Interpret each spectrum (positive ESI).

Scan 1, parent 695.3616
strong (>30%): 71.0500 [C4H7O+] 85.0292 [C4H5O2+] 129.0550 [C6H9O3+] 137.1329 [C10H17+] 153.1279 [C10H17O+] 171.1385 [C10H19O2+] 179.1437 [C12H19O+] 525.2290 [C25H39N2O6P2+]
medium (5-30%): 57.0344 [C3H5O+] 69.0708 [C5H9+] 81.0708 [C6H9+] 83.0499 [C5H7O+] 86.0325 95.0862 [C7H11+] 97.0654 [C6H9O+] 111.0446 [C6H7O2+] 113.0603 [C6H9O2+] 130.0585 135.1172 [C10H15+] 136.1207 138.1363 147.0657 [C6H11O4+] 153.0551 [C8H9O3+] 154.1310 155.1436 [C10H19O+] 161.1330 [C12H17+] 162.1363 172.1419 180.1473 189.1491 [C10H21O3+] 197.1538 [C12H21O2+] 239.0920 [C12H15O5+] 695.3593 [C35H57N2O8P2+ precursor]
weak (<5%): 72.0534 275.1135 293.1237
Call: Ion formula probably C35H57N2O8P2+. This ion alone may not settle the call. Confidence 0.72. Retention time: 993 s.

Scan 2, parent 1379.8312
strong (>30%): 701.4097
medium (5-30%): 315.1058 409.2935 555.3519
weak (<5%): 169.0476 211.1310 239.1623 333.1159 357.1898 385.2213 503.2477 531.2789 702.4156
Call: The ion is C68H124NaO26+. This ion alone may not settle the call. Some main peaks are unassigned, so the spectrum may be mixed. Retention time: 1000 s.

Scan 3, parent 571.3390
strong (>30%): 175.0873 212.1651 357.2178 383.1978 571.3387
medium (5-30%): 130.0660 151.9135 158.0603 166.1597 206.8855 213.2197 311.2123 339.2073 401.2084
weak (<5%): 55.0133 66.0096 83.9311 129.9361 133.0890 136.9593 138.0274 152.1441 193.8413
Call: Small ions: 166.1597 C11H20N+, 158.0603 C10H8NO+, 152.1441 C10H18N+, 130.0660 C9H8N+. Formula candidates: C32H47N2O7+ (score 0.28, explains 79%). Retention time: 1001 s.

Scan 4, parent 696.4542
strong (>30%): 71.0500 [C4H7O+] 85.0292 [C4H5O2+] 129.0551 [C6H9O3+] 135.1172 [C10H15+] 153.1278 [C10H17O+] 163.1485 [C12H19+] 171.1385 [C10H19O2+] 181.1592 [C12H21O+] 199.1698 [C12H23O2+]
medium (5-30%): 57.0344 [C3H5O+] 69.0343 [C4H5O+] 69.0708 [C5H9+] 81.0707 [C6H9+] 83.0499 [C5H7O+] 83.0863 [C6H11+] 95.0499 [C6H7O+] 97.0655 [C6H9O+] 97.1018 [C7H13+] 99.0447 [C5H7O2+] 107.0862 [C8H11+] 111.0447 [C6H7O2+] 113.0603 [C6H9O2+] 147.0657 [C6H11O4+] 153.0550 [C8H9O3+] 171.0657 [C8H11O4+] 189.1491 [C10H21O3+] 201.0766 [C9H13O5+] 217.1803 [C12H25O3+] 239.0918 [C12H15O5+] 257.1031 [C12H17O6+] 275.1131 [C12H19O7+] 293.1235 [C12H21O8+] 369.3005 [C22H41O4+] 387.3112 [C22H43O5+]
weak (<5%): 95.0861 [C7H11+] 121.1017 [C9H13+]
Call: [M+NH4]+ of C34H62O13; a weak lead is CCCCCCCCCC(CC(=O)OC(CCCCCCC)CC(=O)O)OC1OC(C)C(O)C(O)C1OC1OC(C)C(O)C(O)C1O or something close to it. Likely class: Fatty Acyls. Confidence 0.52. Retention time: 1003 s.
Possible structures for C34H62O13 [M+NH4]+ (probability): CCCCCCCCCC(CC(=O)OC(CCCCCCC)CC(=O)O)OC1OC(C)C(O)C(O)C1OC1OC(C)C(O)C(O)C1O, p=0.08; CCCCCCCCCC(CC(=O)O)OC(=O)CC(CCCCCCC)OC1OC(C)C(O)C(O)C1OC1OC(C)C(O)C(O)C1O, p=0.05; none of these, p=0.87

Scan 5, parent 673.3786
strong (>30%): 673.3786 [C32H58NaO13+ precursor]
medium (5-30%): 169.0476 [C6H10NaO4+] 211.1313 [C10H20NaO3+] 315.1057 [C12H20NaO8+] 333.1159 381.2619 [C20H38NaO5+] 503.2485 [C22H40NaO11+] 527.3215 [C26H48NaO9+]
weak (<5%): 54.0730 63.9965 71.0501 [C4H7O+] 76.9743 85.0292 187.0582 [C6H12NaO5+] 187.0716 210.9947 262.9217 357.1891 [C16H30NaO7+] 431.4358
Call: [M+Na]+ of C32H58O13; a weak lead is Rha-Rha-C10-C10, CCCCCCCC(CC(=O)O)OC(=O)CC(CCCCCCC)OC1OC(C)C(O)C(O)C1OC1OC(C)C(O)C(O)C1O or something close to it. Likely class: Fatty Acyls. Confidence 0.65. Retention time: 991 s.
Possible structures for C32H58O13 [M+Na]+ (probability): Rha-Rha-C10-C10, CCCCCCCC(CC(=O)O)OC(=O)CC(CCCCCCC)OC1OC(C)C(O)C(O)C1OC1OC(C)C(O)C(O)C1O, p=0.65; CCCCCCCC(CC(=O)O)OC(=O)CC(CCCCCCC)OC1OC(C)C(O)C(OC2OC(C)C(O)C(O)C2O)C1O, p=0.06; CCCCCCCC(CC(=O)O)OC(=O)CC(CCCCCCC)OC1(OC2OC(C)C(O)C(O)C2O)COC(C)C(O)C1O, p=0.05; CCCCCC(C)C(CC(=O)O)OC(=O)CC(OC1OC(C)C(O)C(O)C1OC1OC(C)C(O)C(O)C1O)C(C)CCCCC, p=0.04; none of these, p=0.20

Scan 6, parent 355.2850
strong (>30%): 69.0708 [C5H9+] 135.1173 [C10H15+] 149.1329 [C11H17+] 153.1278 [C10H17O+] 167.1435 [C11H19O+] 171.1382 [C10H19O2+] 355.2833 [C21H39O4+ precursor]
medium (5-30%): 55.0188 [C3H3O+] 73.0294 [C3H5O2+] 81.0707 [C6H9+] 83.0864 [C6H11+] 93.0706 [C7H9+] 95.0863 [C7H11+] 97.0655 [C6H9O+] 107.0862 [C8H11+] 109.1018 [C8H13+] 111.0809 [C7H11O+] 117.0551 [C5H9O3+] 185.1541 [C11H21O2+]
weak (<5%): 55.0551 [C4H7+] 57.0344 [C3H5O+] 64.9319 65.9516 71.0864 79.0551 83.0499 [C5H7O+] 97.1023 121.1018 138.0558 147.0458 173.9647 339.2879 345.7570
Call: C21H39O4+; most likely C21H38O4 as [M+H]+. No structure assigned. Likely class: Fatty Acyls. Confidence 0.84. Retention time: 986 s.

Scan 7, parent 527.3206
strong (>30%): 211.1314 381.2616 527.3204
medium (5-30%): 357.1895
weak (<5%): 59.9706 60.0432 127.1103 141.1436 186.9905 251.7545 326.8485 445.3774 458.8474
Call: Mass differences fit C6H10O4 to 381.2616. Formula candidates: C26H48NaO9+ (score 0.16, explains 50%). Retention time: 994 s.

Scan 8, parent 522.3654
strong (>30%): 135.1173 [C10H15+] 153.1277 [C10H17O+] 171.1384 [C10H19O2+]
medium (5-30%): 69.0707 [C5H9+] 71.0501 [C4H7O+] 85.0291 [C4H5O2+] 95.0864 [C7H11+] 189.1496 [C10H21O3+] 273.0754
weak (<5%): 71.9165 79.0282 92.9045 97.0655 [C6H9O+] 127.9420 138.1719 248.1813 284.9628 291.3183 302.9870 449.9460
Call: C26H52NO9+; most likely C26H48O9 as [M+NH4]+. No structure assigned. Likely class: Fatty Acyls. Confidence 0.96. Retention time: 995 s.
Possible structures for C26H48O9 [M+NH4]+ (probability): Rha-C10-C10, CCCCCCCC(CC(=O)O)OC(=O)CC(CCCCCCC)OC1OC(C)C(O)C(O)C1O, p=0.30; none of these, p=0.70

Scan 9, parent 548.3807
strong (>30%): 71.0500 [C4H7O+] 85.0293 [C4H5O2+] 95.0863 [C7H11+] 135.1171 [C10H15+] 137.1329 [C10H17+] 153.1277 [C10H17O+] 161.1329 [C12H17+] 171.1386 [C10H19O2+] 179.1434 [C12H19O+]
medium (5-30%): 62.9072 67.8907 74.9927 75.0919 81.0707 [C6H9+] 97.0653 [C6H9O+] 109.1017 [C8H13+] 119.0862 [C9H11+] 140.8169 155.1434 [C10H19O+] 184.8659 197.1548 [C12H21O2+] 224.1703 340.2389 524.6322
Call: C28H54NO9+; most likely C28H50O9 as [M+NH4]+. No structure assigned. Confidence 0.97. Retention time: 990 s.
Possible structures for C28H50O9 [M+NH4]+ (probability): CCCCCCC=CCC(CC(=O)OC(CCCCCCC)CC(=O)O)OC1OC(C)C(O)C(O)C1O, p=0.29; CCCCCCC=CCC(CC(=O)O)OC(=O)CC(CCCCCCC)OC1OC(C)C(O)C(O)C1O (in silico), p=0.04; none of these, p=0.67

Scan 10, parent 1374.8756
strong (>30%): 111.0447 [C6H7O2+] 129.0551 [C6H9O3+] 135.1172 [C10H15+] 153.1279 [C10H17O+] 163.1486 [C12H19+] 171.1385 [C10H19O2+] 181.1593 [C12H21O+] 199.1699 [C12H23O2+] 387.3113 [C22H43O5+]
medium (5-30%): 97.0655 [C6H9O+] 107.0861 [C8H11+] 147.0655 [C6H11O4+] 153.0551 [C8H9O3+] 189.1491 [C10H21O3+] 217.1808 [C12H25O3+] 239.0912 275.1134 [C12H19O7+] 293.1241 [C12H21O8+] 369.3006 [C22H41O4+]
weak (<5%): 95.0498 95.0861 97.1020 109.1017 [C8H13+] 111.0809 [C7H11O+] 113.0601 121.1016 139.1488 171.0654 [C8H11O4+] 201.0764 257.1028 [C12H17O6+] 374.3722 525.2308 526.2356 571.9938 702.2284 1085.0297
Call: [2M+NH4]+ of C34H62O13; a weak lead is CCCCCCCCCC(CC(=O)OC(CCCCCCC)CC(=O)O)OC1OC(C)C(O)C(O)C1OC1OC(C)C(O)C(O)C1O or something close to it. This ion alone may not settle the call. Confidence 0.52. Retention time: 1000 s.

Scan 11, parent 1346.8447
strong (>30%): 129.0551 [C6H9O3+] 135.1174 [C10H15+] 149.1331 [C11H17+] 153.1279 [C10H17O+] 167.1436 [C11H19O+] 171.1387 [C10H19O2+] 185.1544 [C11H21O2+] 373.2963 [C21H41O5+]
medium (5-30%): 93.0707 [C7H9+] 95.0500 [C6H7O+] 107.0862 [C8H11+] 111.0447 [C6H7O2+] 147.0655 [C6H11O4+] 153.0550 [C8H9O3+] 189.1491 [C10H21O3+] 203.1648 [C11H23O3+] 239.0924 [C12H15O5+] 275.1128 [C12H19O7+] 293.1240 [C12H21O8+] 355.2856 [C21H39O4+]
weak (<5%): 95.0863 101.0603 [C5H9O2+] 117.9575 134.0923 164.0921 171.0655 201.0767 251.0493 257.1024 337.2762 477.6643 479.6596 525.2316 526.2303 544.3461 585.4069
Call: C66H124NO26+; most likely C33H60O13 as [2M+NH4]+. No structure assigned. This ion alone may not settle the call. Confidence 0.81. Retention time: 985 s.

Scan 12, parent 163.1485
strong (>30%): 98.9760 107.0861 [C8H11+] 121.1017 [C9H13+] 163.1485 [C12H19+ precursor]
medium (5-30%): 69.0707 [C5H9+] 79.0551 [C6H7+] 81.0707 [C6H9+] 83.0863 [C6H11+] 93.0706 [C7H9+] 95.0862 [C7H11+] 116.9864 134.9968 135.1172 [C10H15+]
weak (<5%): 51.9009 55.0552 59.9438 67.0551 [C5H7+] 68.0734 71.0648 72.8960 91.0550 115.0474
Call: Ion formula probably C12H19+. Confidence 0.59. Retention time: 1002 s.

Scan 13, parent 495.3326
strong (>30%): 83.0500 [C5H7O+] 111.0447 [C6H7O2+]
medium (5-30%): 55.0552 [C4H7+] 69.0709 [C5H9+] 81.0707 [C6H9+] 95.0864 [C7H11+] 114.8932 120.8447 135.1174 [C10H15+] 137.1330 [C10H17+] 153.1279 [C10H17O+] 178.8376 179.1436 [C12H19O+] 414.0433
weak (<5%): 60.0233
Call: Ion formula probably C28H47O7+. Confidence 0.87. Retention time: 989 s.
Possible structures for C28H46O7 [M+H]+ (probability): CCC(C)C(=O)OC1C(O)C(C)OC(OC2(C)CCC3C(C4C(C)CCC42)C3(C)C)C1OC(C)=O, p=0.13; none of these, p=0.87

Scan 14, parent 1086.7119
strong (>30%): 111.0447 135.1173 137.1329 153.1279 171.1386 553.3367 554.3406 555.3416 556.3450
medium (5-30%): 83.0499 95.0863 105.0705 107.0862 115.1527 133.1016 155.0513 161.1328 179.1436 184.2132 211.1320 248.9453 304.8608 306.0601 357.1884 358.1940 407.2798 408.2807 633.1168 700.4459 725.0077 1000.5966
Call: Small ions: 171.1386 C10H19O2+, 161.1328 C12H17+, 153.1279 C10H17O+, 137.1329 C10H17+, 135.1173 C10H15+, 133.1016 C10H13+, 111.0447 C6H7O2+, 107.0862 C8H11+, 105.0705 C8H9+, 95.0863 C7H11+, 83.0499 C5H7O+. Retention time: 997 s.

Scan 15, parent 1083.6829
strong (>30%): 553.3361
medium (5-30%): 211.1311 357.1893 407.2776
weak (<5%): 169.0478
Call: The ion is C56H100NaO18+. This ion alone may not settle the call. Some main peaks are unassigned, so the spectrum may be mixed. Retention time: 996 s.

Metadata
Organism: Pseudomonas putida
Acquired on: Q Exactive
Preparation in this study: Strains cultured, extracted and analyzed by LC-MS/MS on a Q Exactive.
Strain: NA-1
Title: Tiny Earth JGI strains Batch 1
